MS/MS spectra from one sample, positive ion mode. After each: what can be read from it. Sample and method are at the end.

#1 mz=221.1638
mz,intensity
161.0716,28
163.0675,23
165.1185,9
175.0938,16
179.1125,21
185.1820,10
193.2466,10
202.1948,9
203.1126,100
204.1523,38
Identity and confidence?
Tentative composition C13H21N2O+. This scan alone may not settle the call. Much of the strong signal is not assigned to this ion. It comes off at 263 s.

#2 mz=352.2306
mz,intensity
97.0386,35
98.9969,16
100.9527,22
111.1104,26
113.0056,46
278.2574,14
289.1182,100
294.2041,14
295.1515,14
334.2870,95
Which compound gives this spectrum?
Tentative composition C16H34NO7+. This scan alone may not settle the call. Much of the strong signal is not assigned to this ion. It comes off at 269 s.

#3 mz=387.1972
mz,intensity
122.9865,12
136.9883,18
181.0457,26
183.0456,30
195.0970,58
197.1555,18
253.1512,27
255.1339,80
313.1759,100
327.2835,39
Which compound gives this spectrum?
Tentative composition C17H32NaO8+. This scan alone may not settle the call. Much of the strong signal is not assigned to this ion. It comes off at 274 s.

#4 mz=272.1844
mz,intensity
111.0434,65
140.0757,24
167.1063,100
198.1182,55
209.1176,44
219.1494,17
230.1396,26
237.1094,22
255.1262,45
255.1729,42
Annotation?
Tentative composition C14H26NO4+. It comes off at 274 s.

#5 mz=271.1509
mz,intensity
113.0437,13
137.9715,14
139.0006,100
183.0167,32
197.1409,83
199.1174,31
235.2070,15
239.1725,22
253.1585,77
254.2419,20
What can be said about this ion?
Unknown. It comes off at 276 s.

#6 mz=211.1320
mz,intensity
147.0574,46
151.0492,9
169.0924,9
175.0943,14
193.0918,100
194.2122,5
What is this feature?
Ion formula C12H19O3+; adduct and structure open. This scan alone may not settle the call. Much of the strong signal is not assigned to this ion. It comes off at 279 s.

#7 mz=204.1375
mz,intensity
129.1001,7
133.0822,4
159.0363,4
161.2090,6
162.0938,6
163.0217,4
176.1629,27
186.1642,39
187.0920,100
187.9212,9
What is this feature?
Tentative composition C13H18NO+. This scan alone may not settle the call. Much of the strong signal is not assigned to this ion. It comes off at 281 s.

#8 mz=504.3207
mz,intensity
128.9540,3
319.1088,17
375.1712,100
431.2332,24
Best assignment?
Likely formula C29H43O4P ([M+NH4]+, ion C29H47NO4P+). (p = 0.72). It comes off at 285 s.
Fragment ions: 431.2332 = C25H36O4P+ loss of C4H11N; 375.1712 = C21H28O4P+ loss of C8H19N; 319.1088 = C17H20O4P+ loss of C12H27N
Possible structures for C29H43O4P [M+NH4]+ (probability): CC(C)(C)c1cc2c(c(C(C)(C)C)c1)OP(=O)(O)Oc1c(cc(C(C)(C)C)cc1C(C)(C)C)C2 0.36; other 0.64

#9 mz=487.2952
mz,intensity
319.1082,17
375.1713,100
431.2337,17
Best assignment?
Tentatively CC(C)(C)c1cc2c(c(C(C)(C)C)c1)OP(=O)(O)Oc1c(cc(C(C)(C)C)cc1C(C)(C)C)C2 (C29H43O4P, [M+H]+). Likely class: Organic phosphoric acids and derivatives. (p = 0.52). It comes off at 290 s.
Fragment ions: 431.2337 = C25H36O4P+ loss of C4H8; 375.1713 = C21H28O4P+ loss of C8H16; 319.1082 = C17H20O4P+ loss of C12H24
Possible structures for C29H43O4P [M+H]+ (probability): CC(C)(C)c1cc2c(c(C(C)(C)C)c1)OP(=O)(O)Oc1c(cc(C(C)(C)C)cc1C(C)(C)C)C2 0.52; CC(C)(C)c1ccc2c(C(C)(C)C)c1Cc1c(C(C)(C)C)ccc(c1C(C)(C)C)OP(=O)(O)O2 0.04; COP1(=O)Oc2c(cc(C(C)(C)C)cc2C(C)(C)C)-c2cc(C(C)(C)C)cc(C(C)(C)C)c2O1 0.04; CC(C)(C)c1cc2c(c(C(C)(C)C)c1)Cc1c(cc(C(C)(C)C)cc1C(C)(C)C)OP(=O)(O)O2 0.04; other 0.36

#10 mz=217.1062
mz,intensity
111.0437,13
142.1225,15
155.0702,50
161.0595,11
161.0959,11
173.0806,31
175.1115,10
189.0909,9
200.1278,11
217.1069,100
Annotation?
Tentative composition C10H17O5+. (p = 0.54). It comes off at 292 s.
Fragment ions: 217.1069 = C10H17O5+ (precursor); 173.0806 = C8H13O4+ loss of C2H4O; 155.0702 = C8H11O3+ loss of C2H6O2; 111.0437 = C6H7O2+ loss of C4H10O3

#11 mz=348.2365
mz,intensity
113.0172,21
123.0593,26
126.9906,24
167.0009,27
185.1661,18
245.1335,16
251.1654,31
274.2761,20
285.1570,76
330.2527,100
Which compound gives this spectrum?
Tentative composition C17H34NO6+. This scan alone may not settle the call. Much of the strong signal is not assigned to this ion. It comes off at 297 s.

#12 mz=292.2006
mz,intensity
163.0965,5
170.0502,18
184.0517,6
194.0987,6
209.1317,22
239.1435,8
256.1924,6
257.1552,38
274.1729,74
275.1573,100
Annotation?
Ion formula C16H26N3O2+; adduct and structure open. This scan alone may not settle the call. Much of the strong signal is not assigned to this ion. It comes off at 301 s.

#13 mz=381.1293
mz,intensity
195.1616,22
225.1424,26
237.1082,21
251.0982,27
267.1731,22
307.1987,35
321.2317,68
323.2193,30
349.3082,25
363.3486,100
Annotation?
Tentative composition C20H22NaO6+. Much of the strong signal is not assigned to this ion. It comes off at 302 s.

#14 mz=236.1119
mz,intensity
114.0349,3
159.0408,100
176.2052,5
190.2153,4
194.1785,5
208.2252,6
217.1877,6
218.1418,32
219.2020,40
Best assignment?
Tentative composition C9H18NO6+. This scan alone may not settle the call. Much of the strong signal is not assigned to this ion. It comes off at 303 s.

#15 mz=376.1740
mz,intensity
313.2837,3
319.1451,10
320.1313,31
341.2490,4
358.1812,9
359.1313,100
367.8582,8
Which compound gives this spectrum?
Tentative composition C20H26NO6+. This scan alone may not settle the call. Much of the strong signal is not assigned to this ion. It comes off at 312 s.

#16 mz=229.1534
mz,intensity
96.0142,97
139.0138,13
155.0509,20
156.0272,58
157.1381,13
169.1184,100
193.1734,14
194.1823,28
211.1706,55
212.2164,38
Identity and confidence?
Tentative composition C11H21N2O3+. This scan alone may not settle the call. Much of the strong signal is not assigned to this ion. It comes off at 315 s.

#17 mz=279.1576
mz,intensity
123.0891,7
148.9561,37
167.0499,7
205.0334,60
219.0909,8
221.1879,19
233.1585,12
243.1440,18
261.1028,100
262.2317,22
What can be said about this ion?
Tentative composition C16H23O4+. Much of the strong signal is not assigned to this ion. It comes off at 330 s.

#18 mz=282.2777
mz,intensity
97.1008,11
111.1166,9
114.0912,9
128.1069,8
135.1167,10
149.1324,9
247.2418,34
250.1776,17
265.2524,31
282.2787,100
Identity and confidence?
A weak lead: FA 18:1 amide, C18H35NO, [M+H]+. (p = 0.61). It comes off at 334 s.
Fragment ions: 282.2787 = C18H36NO+ (precursor); 265.2524 = C18H33O+ loss of NH3; 247.2418 = C18H31+ loss of H2O + NH3; 149.1324 = C11H17+ loss of C7H19NO; 135.1167 = C10H15+ loss of C8H21NO; 128.1069 = C7H14NO+ loss of C11H22; 114.0912 = C6H12NO+ loss of C12H24; 111.1166 = C8H15+ loss of C10H21NO; 97.1008 = C7H13+ loss of C11H23NO

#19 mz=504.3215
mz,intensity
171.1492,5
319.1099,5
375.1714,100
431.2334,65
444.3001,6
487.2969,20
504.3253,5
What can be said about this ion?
Tentative composition C29H47NO4P+. (p = 0.59). It comes off at 343 s.
Fragment ions: 504.3253 = C29H47NO4P+ (precursor); 487.2969 = C29H44O4P+ loss of NH3; 431.2334 = C25H36O4P+ loss of C4H11N; 375.1714 = C21H28O4P+ loss of C8H19N; 319.1099 = C17H20O4P+ loss of C12H27N
Possible structures for C29H43O4P [M+NH4]+ (probability): CC(C)(C)c1cc2c(c(C(C)(C)C)c1)OP(=O)(O)Oc1c(cc(C(C)(C)C)cc1C(C)(C)C)C2 0.47; other 0.53

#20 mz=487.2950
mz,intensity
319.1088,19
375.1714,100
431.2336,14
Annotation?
Tentatively CC(C)(C)c1cc2c(c(C(C)(C)C)c1)OP(=O)(O)Oc1c(cc(C(C)(C)C)cc1C(C)(C)C)C2 (C29H43O4P, [M+H]+). Likely class: Organic phosphoric acids and derivatives. (p = 0.52). It comes off at 353 s.
Fragment ions: 431.2336 = C25H36O4P+ loss of C4H8; 375.1714 = C21H28O4P+ loss of C8H16; 319.1088 = C17H20O4P+ loss of C12H24
Possible structures for C29H43O4P [M+H]+ (probability): CC(C)(C)c1cc2c(c(C(C)(C)C)c1)OP(=O)(O)Oc1c(cc(C(C)(C)C)cc1C(C)(C)C)C2 0.52; CC(C)(C)c1ccc2c(C(C)(C)C)c1Cc1c(C(C)(C)C)ccc(c1C(C)(C)C)OP(=O)(O)O2 0.04; COP1(=O)Oc2c(cc(C(C)(C)C)cc2C(C)(C)C)-c2cc(C(C)(C)C)cc(C(C)(C)C)c2O1 0.04; CC(C)(C)c1cc2c(c(C(C)(C)C)c1)Cc1c(cc(C(C)(C)C)cc1C(C)(C)C)OP(=O)(O)O2 0.04; other 0.36

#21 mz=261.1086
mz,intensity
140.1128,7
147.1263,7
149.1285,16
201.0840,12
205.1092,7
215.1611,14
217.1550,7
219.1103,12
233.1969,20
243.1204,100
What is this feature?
Tentative composition C13H18NaO4+. This scan alone may not settle the call. Much of the strong signal is not assigned to this ion. It comes off at 356 s.

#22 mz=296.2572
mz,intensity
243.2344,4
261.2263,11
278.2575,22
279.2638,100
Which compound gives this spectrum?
Ion formula C18H34NO2+; adduct and structure open. This scan alone may not settle the call. Much of the strong signal is not assigned to this ion. It comes off at 360 s.

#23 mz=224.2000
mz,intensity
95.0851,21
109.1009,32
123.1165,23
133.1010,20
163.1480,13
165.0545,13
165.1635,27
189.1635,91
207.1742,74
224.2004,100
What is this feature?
A weak lead: FA 14:2 amide, C14H25NO, [M+H]+. (p = 0.74). It comes off at 366 s.
Fragment ions: 224.2004 = C14H26NO+ (precursor); 207.1742 = C14H23O+ loss of NH3; 189.1635 = C14H21+ loss of H2O + NH3; 165.1635 = C12H21+ loss of C2H5NO; 163.1480 = C12H19+ loss of C2H7NO; 123.1165 = C9H15+ loss of C5H11NO; 109.1009 = C8H13+ loss of C6H13NO; 95.0851 = C7H11+ loss of C7H15NO

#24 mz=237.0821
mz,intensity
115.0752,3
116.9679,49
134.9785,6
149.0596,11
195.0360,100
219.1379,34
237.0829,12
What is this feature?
Probably not a sample metabolite as such: calcium adduct ion, CaC8H21O3S+. (p = 0.54). It comes off at 367 s.

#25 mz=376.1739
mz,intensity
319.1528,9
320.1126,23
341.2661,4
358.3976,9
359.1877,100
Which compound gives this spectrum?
Tentative composition C20H26NO6+. This scan alone may not settle the call. Much of the strong signal is not assigned to this ion. It comes off at 371 s.

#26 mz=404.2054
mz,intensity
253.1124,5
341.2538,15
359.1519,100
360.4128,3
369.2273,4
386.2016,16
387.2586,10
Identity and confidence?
Ion formula C22H30NO6+; adduct and structure open. This scan alone may not settle the call. It comes off at 372 s.

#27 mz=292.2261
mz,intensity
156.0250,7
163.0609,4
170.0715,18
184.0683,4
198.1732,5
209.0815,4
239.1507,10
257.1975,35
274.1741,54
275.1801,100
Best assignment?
Tentative composition C18H30NO2+. This scan alone may not settle the call. Much of the strong signal is not assigned to this ion. It comes off at 376 s.

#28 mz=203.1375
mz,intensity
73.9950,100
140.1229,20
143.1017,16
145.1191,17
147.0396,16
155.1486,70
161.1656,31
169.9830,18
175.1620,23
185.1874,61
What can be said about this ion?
Tentative composition C9H19N2O3+. This scan alone may not settle the call. Much of the strong signal is not assigned to this ion. It comes off at 378 s.

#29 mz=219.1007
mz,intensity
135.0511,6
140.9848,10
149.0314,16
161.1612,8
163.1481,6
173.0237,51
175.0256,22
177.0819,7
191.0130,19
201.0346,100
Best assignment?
Ion formula C13H15O3+; adduct and structure open. This scan alone may not settle the call. Much of the strong signal is not assigned to this ion. It comes off at 381 s.

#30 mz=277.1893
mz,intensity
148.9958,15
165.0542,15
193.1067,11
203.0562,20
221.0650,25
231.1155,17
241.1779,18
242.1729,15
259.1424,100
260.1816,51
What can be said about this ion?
Tentative composition C16H25N2O2+. This scan alone may not settle the call. Much of the strong signal is not assigned to this ion. It comes off at 385 s.

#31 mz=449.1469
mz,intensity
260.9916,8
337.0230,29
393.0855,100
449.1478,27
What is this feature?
Tentative composition C19H31O8P2+. This scan alone may not settle the call. (p = 0.71). It comes off at 387 s.
Fragment ions: 449.1478 = C19H31O8P2+ (precursor); 393.0855 = C15H23O8P2+ loss of C4H8; 337.0230 = C11H15O8P2+ loss of C8H16; 260.9916 = C5H11O8P2+ loss of C14H20
Possible structures for C19H30O8P2 [M+H]+ (probability): CC(C)(C)c1ccc(OP2(=O)OCC3(COP(=O)(O)OC3)CO2)c(C(C)(C)C)c1 0.32; other 0.68

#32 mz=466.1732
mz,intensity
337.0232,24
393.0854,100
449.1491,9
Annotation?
Formula candidates: C28H24N3O4+ (69% of fragment height). Top candidate: [M+H]+ of C28H23N3O4. If C28H24N3O4+: peaks explained: 449.1491 C28H21N2O4+, 393.0854 C24H13N2O4+. It comes off at 389 s.

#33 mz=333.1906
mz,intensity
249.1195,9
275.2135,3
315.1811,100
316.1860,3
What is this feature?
Likely formula C17H24N4O3 ([M+H]+, ion C17H25N4O3+). This scan alone may not settle the call. (p = 0.92). It comes off at 399 s.
Fragment ions: 315.1811 = C17H23N4O2+ loss of H2O
Possible structures for C17H24N4O3 [M+H]+ (probability): CN(C)c1cc2c(cc1NC(=O)C(C)(C)C)n(C)c(=O)c(=O)n2C 0.12; CC(C)c1cnc2c(c1NC(=O)C(C)(C)C)c(=O)n(C)c(=O)n2C 0.06; CCCc1cnc2c(c1NC(=O)C(C)(C)C)c(=O)n(C)c(=O)n2C 0.05; other 0.77

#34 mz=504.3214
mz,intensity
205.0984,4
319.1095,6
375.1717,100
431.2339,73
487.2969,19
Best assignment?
Tentative composition C29H47NO4P+. (p = 0.59). It comes off at 405 s.
Fragment ions: 487.2969 = C29H44O4P+ loss of NH3; 431.2339 = C25H36O4P+ loss of C4H11N; 375.1717 = C21H28O4P+ loss of C8H19N; 319.1095 = C17H20O4P+ loss of C12H27N; 205.0984 = C9H18O3P+
Possible structures for C29H43O4P [M+NH4]+ (probability): CC(C)(C)c1cc2c(c(C(C)(C)C)c1)OP(=O)(O)Oc1c(cc(C(C)(C)C)cc1C(C)(C)C)C2 0.47; other 0.53

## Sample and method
Source: Homo sapiens
Acquired on: LTQ Orbitrap Velos
Preparation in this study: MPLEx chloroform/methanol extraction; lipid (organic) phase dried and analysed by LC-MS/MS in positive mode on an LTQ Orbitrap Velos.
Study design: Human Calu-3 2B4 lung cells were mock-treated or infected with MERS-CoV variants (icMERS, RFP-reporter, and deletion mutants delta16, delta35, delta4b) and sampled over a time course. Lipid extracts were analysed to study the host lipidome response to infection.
Time: 7 hours
Treatment: MERS-CoV expressing RFP infection
Method: lipidomics, positive mode
Material: Calu-3 2B4 cells
Dataset: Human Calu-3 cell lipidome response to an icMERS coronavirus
